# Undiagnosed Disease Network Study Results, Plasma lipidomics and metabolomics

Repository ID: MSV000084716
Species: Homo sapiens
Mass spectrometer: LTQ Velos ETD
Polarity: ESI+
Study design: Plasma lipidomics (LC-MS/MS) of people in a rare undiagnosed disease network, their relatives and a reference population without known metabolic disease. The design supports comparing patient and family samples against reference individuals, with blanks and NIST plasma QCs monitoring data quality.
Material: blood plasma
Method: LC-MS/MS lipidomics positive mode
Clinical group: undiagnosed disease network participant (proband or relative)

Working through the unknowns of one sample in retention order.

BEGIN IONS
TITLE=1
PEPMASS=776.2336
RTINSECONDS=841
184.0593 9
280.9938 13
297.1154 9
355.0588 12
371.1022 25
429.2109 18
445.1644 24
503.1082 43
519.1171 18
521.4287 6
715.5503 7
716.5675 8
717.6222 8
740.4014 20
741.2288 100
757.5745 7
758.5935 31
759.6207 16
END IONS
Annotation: Reads as siloxane background ion. This scan alone may not settle the call.

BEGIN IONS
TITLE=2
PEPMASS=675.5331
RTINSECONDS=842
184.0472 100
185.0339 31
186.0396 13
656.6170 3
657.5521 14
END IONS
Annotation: Candidate ion formulas, none certain: C37H75N2O6S+ (76% of fragment height).

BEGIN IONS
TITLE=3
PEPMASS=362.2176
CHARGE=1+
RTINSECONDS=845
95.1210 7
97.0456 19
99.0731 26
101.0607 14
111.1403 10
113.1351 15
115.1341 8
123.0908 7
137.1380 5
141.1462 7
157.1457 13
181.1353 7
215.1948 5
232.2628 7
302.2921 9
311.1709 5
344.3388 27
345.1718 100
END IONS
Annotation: The ion is C17H32NO7+. This scan alone may not settle the call.
